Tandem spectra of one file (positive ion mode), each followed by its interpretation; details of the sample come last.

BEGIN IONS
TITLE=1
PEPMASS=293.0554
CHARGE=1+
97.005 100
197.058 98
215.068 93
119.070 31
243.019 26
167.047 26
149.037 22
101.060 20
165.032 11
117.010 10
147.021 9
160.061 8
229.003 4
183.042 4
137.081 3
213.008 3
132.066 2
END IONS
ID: Reads as inorganic or metal-containing ion. This scan alone may not settle the call. RT = 2.3 min

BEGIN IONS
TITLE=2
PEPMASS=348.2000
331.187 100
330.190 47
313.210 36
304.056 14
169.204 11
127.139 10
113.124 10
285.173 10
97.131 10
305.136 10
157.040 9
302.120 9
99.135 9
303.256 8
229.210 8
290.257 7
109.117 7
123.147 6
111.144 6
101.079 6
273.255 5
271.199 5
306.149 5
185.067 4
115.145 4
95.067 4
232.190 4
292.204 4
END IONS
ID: Ion formula probably C16H30NO7+. This scan alone may not settle the call. Some main peaks are unassigned, so the spectrum may be mixed. RT = 2.2 min

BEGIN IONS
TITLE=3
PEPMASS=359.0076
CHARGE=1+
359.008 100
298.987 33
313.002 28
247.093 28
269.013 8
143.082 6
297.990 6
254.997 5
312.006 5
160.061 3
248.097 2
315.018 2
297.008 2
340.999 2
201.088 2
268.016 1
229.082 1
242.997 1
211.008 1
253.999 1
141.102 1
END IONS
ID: Neutral losses: CH2O2 to 313.002, C2H4O2 to 298.987. Low-mass fragments fit 143.082 C6H11N2O2+. Formula: undetermined. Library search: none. RT = 2.2 min

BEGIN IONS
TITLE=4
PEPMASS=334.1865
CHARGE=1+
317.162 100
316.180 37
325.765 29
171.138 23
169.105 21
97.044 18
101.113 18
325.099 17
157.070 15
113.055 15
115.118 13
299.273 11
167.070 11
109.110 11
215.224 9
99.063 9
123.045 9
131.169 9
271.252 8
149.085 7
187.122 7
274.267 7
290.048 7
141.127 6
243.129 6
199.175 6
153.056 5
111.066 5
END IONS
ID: Ion formula probably C15H28NO7+. This scan alone may not settle the call. RT = 2.2 min

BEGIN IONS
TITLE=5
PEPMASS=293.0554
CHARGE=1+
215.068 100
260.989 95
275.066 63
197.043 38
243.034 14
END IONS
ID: Reads as inorganic or metal-containing ion. This scan alone may not settle the call. RT = 2.3 min

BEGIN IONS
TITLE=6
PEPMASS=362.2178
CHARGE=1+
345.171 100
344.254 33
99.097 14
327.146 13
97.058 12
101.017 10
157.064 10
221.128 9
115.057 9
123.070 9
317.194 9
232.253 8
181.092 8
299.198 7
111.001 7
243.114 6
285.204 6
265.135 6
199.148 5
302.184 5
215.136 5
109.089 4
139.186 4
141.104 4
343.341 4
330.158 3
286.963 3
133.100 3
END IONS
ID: Composition C17H32NO7+; not identified further. This scan alone may not settle the call. Some main peaks are unassigned, so the spectrum may be mixed. RT = 2.4 min

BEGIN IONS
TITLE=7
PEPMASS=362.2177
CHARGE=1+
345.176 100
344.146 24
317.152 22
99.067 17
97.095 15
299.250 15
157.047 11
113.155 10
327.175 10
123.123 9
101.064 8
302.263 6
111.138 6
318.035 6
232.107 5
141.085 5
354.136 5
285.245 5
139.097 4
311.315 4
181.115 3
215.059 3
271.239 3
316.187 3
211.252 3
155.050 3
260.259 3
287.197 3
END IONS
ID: Composition C17H32NO7+; not identified further. This scan alone may not settle the call. RT = 2.2 min

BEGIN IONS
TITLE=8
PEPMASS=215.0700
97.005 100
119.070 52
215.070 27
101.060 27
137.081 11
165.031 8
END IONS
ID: Ion formula probably C13H11O3+. May be an in-source fragment. Some main peaks are unassigned, so the spectrum may be mixed. RT = 2.4 min

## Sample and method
Species: Homo sapiens
MS platform: LTQ Velos ETD
Run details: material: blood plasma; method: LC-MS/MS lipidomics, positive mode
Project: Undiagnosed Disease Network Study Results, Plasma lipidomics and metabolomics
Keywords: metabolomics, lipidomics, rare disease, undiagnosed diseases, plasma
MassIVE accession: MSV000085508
